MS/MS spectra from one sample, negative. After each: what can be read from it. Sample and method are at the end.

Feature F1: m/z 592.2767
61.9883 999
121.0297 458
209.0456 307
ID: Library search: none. Formula candidates: C30H42NO11- (63% of fragment height). Under C30H42NO11-: main product ions: 209.0456 C10H9O5-, 121.0297 C7H5O2-. CE 27.5.

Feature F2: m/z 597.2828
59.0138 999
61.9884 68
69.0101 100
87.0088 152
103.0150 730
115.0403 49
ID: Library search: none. Formula candidates: C32H41N2O9- (75% of fragment height). By mass alone: 87.0088 C3H3O3-, 59.0138 C2H3O2-. CE 27.5.

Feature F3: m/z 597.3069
59.0138 999 C2H3O2-
537.2868 60 C32H41O7- (loss of C2H4O2)
ID: C34H45O9-; most likely C34H46O9 as [M-H]-. No structure assigned. CE 27.5.

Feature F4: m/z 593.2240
57.0345 61 C3H5O-
69.0172 69
109.0660 110 C7H9O-
121.0661 63 C8H9O-
133.0297 30 C8H5O2-
137.0611 52 C8H9O2-
139.0765 52 C8H11O2-
141.0711 29 C11H9-
163.0771 40 C10H11O2-
177.0925 30 C11H13O2-
179.1079 53 C11H15O2-
227.0354 38 C13H7O4-
255.0302 144
271.0250 183
284.0341 60 C15H8O6-•
285.0407 231 C15H9O6-
300.0278 358 C15H8O7-•
301.0349 61
393.1704 37 C24H25O5-
531.2223 48
549.2327 102
593.2264 999 precursor
ID: Ion formula probably C29H37O13-. CE 27.5.

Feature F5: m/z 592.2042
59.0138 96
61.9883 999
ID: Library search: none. Formula candidates: C29H38NO8S2- (83% of fragment height). By mass alone: 59.0138 C2H3O2-. CE 27.5.

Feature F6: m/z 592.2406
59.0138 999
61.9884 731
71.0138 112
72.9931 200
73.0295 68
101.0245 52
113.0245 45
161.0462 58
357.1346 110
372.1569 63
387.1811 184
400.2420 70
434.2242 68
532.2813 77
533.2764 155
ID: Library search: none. Formula candidates: C29H38NO12- (78% of fragment height). Under C29H38NO12-: peaks explained: 387.1811 C22H27O6-, 357.1346 C20H21O6-, 161.0462 C6H9O5-, 113.0245 C5H5O3-, 101.0245 C4H5O3-, 73.0295 C3H5O2-, 72.9931 C2HO3-, 71.0138 C3H3O2-, 59.0138 C2H3O2-. CE 27.5.

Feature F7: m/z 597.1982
59.0137 40 C2H3O2-
69.0090 107
99.0453 999 C5H7O2-
339.0502 41
367.0457 131 C19H11O8-
382.0693 89
397.0924 173 C21H17O8-
497.1459 285 C26H25O10-
597.1971 95 precursor
ID: Ion formula probably C31H33O12-. CE 27.5.

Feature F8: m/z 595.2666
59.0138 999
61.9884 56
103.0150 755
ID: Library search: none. Formula candidates: C32H39N2O9- (85% of fragment height). The first would be C32H40N2O9 as [M-H]-. Under C32H39N2O9-: peaks explained: 103.0150 C2H3N2O3-, 59.0138 C2H3O2-. CE 27.5.

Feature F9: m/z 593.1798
59.0138 117 C2H3O2-
61.9883 755
71.0139 170 C3H3O2-
78.9590 70 CClO2-
78.9859 91 CH3O2S-
79.9575 208
80.9652 999 HO3S-
85.0295 68 C4H5O2-
87.0088 61 C3H3O3-
94.9810 240
97.0295 70
101.0245 77 C4H5O3-
122.9754 100
125.0247 65
134.9758 79
148.9913 97
152.9865 120
164.9865 197
206.9971 68 C9H4ClN2O2-
225.0075 264 C9H6ClN2O3-
557.2024 977 C31H30FN4O3S- (loss of HCl)
558.2034 127
ID: Ion formula probably C31H31ClFN4O3S-. CE 27.5.

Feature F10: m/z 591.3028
59.0139 892 C2H3O2-
71.0139 563 C3H3O2-
73.0296 198 C3H5O2-
83.0139 92 C4H3O2-
85.0295 285 C4H5O2-
89.0246 279 C3H5O3-
99.0089 106 C4H3O3-
101.0246 502 C4H5O3-
113.0247 274 C5H5O3-
119.0351 82 C4H7O4-
131.0351 384 C5H7O4-
151.0041 119
161.0456 270 C6H9O5-
255.0310 88
271.0251 169
285.0410 206 C15H9O6-
300.0279 185 C15H8O7-•
301.0356 430 C15H9O7-
399.2390 999 C21H35O7-
400.2412 74
531.2814 505 C26H43O11- (loss of C2H4O2)
555.2664 282
ID: C28H47O13-; most likely C26H44O11 as [M+CH3COO]-. No structure assigned. CE 27.5.

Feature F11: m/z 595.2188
78.9591 92
99.0453 999 C5H7O2-
152.9960 143
279.2332 98
ID: Ion formula probably C32H35O11-. CE 27.5.

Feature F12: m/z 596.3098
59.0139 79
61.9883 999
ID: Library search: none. No confident formula. By mass alone: 59.0139 C2H3O2-. CE 27.5.

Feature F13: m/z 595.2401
59.0138 999 C2H3O2-
61.9884 45
ID: Ion formula probably C29H39O13-. CE 27.5.

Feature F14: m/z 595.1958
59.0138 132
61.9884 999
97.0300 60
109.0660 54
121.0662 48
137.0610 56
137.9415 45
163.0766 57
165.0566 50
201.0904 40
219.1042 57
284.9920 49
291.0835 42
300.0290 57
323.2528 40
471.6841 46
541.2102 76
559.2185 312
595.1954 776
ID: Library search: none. No confident formula. By mass alone: 137.0610 C8H9O2-, 109.0660 C7H9O-, 97.0300 C5H5O2-, 59.0138 C2H3O2-. CE 27.5.

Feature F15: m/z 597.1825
81.0346 76 C5H5O-
119.0503 77 C8H7O-
123.0454 157 C7H7O2-
125.0246 124 C6H5O3-
137.0610 72 C8H9O2-
139.0403 92 C7H7O3-
165.0559 83 C9H9O3-
167.0350 319 C8H7O4-
179.0350 75 C9H7O4-
189.0561 81 C11H9O3-
209.0455 277 C10H9O5-
239.0560 121 C11H11O6-
315.0873 155 C17H15O6-
327.0871 73 C18H15O6-
357.0982 999 C19H17O7-
358.1018 89
387.1087 774 C20H19O8-
417.1190 258 C21H21O9-
459.1296 100 C23H23O10-
477.1408 185 C23H25O11-
489.1405 70 C24H25O11-
597.1811 90 precursor
ID: Tentatively Phloretin + C-Hex, C-Hex, O=C(CCc1ccc(O)cc1)c1c(O)c(C2OC(CO)C(O)C(O)C2O)c(O)c(C2OC(CO)C(O)C(O)C2O)c1O (C27H34O15, [M-H]-). CE 27.5.
Structure candidates for C27H34O15 [M-H]-, most likely first: Phloretin + C-Hex, C-Hex, O=C(CCc1ccc(O)cc1)c1c(O)c(C2OC(CO)C(O)C(O)C2O)c(O)c(C2OC(CO)C(O)C(O)C2O)c1O (0.53); something else (0.47)

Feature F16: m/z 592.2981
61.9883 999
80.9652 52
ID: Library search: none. Formula candidates: C28H50NO8S2- (94% of fragment height). CE 27.5.

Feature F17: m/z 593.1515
227.0352 415 C13H7O4-
255.0301 729
256.0358 78
284.0328 999 C15H8O6-•
285.0395 193
593.1511 636 precursor
ID: [M-H]- of C27H30O15; a weak lead is kaempferol-3-O-rutinoside, CC1OC(OCC2OC(Oc3c(-c4ccc(O)cc4)oc4cc(O)cc(O)c4c3=O)C(O)C(O)C2O)C(O)C(O)C1O or something close to it. CE 27.5.
Structure candidates for C27H30O15 [M-H]-, most likely first: kaempferol-3-O-rutinoside, CC1OC(OCC2OC(Oc3c(-c4ccc(O)cc4)oc4cc(O)cc(O)c4c3=O)C(O)C(O)C2O)C(O)C(O)C1O (0.66); Kaempferol-3-O-glucoside-3''-rhamnoside, CC1OC(OC2C(O)C(CO)OC(Oc3c(-c4ccc(O)cc4)oc4cc(O)cc(O)c4c3=O)C2O)C(O)C(O)C1O (0.03); Kaempferol-7-O-neohesperidoside, CC1OC(OC2C(Oc3c(-c4ccc(O)cc4)oc4cc(O)cc(O)c4c3=O)OC(CO)C(O)C2O)C(O)C(O)C1O (0.03); something else (0.28)

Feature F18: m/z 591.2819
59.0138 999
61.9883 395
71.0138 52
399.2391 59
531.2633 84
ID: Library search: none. No confident formula. By mass alone: 71.0138 C3H3O2-, 59.0138 C2H3O2-. CE 27.5.

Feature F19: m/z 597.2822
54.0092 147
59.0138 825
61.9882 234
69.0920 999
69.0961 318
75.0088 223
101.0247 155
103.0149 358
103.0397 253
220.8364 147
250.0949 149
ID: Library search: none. No confident formula. By mass alone: 101.0247 C4H5O3-, 75.0088 C2H3O3-, 59.0138 C2H3O2-. CE 27.5.

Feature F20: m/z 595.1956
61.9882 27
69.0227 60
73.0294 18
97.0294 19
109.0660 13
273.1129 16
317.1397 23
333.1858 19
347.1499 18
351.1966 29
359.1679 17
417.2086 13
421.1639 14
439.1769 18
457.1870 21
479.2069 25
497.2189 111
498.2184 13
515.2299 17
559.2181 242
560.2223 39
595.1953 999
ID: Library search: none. No confident formula. Losses from the precursor: H3PO4 to 497.2189. By mass alone: 109.0660 C7H9O-, 97.0294 C5H5O2-, 73.0294 C3H5O2-. CE 27.5.

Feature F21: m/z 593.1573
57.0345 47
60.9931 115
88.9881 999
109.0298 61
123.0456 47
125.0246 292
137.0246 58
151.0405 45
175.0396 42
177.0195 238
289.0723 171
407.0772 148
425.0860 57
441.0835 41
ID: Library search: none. No confident formula. By mass alone: 125.0246 C6H5O3-, 109.0298 C6H5O2-. CE 27.5.

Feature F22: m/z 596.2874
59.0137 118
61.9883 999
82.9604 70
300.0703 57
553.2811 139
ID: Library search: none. Formula candidates: C34H46NO4S2- (88% of fragment height). By mass alone: 59.0137 C2H3O2-. CE 27.5.

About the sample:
Study organism: Schisandra chinensis
Acquired on: Q Exactive
Dataset: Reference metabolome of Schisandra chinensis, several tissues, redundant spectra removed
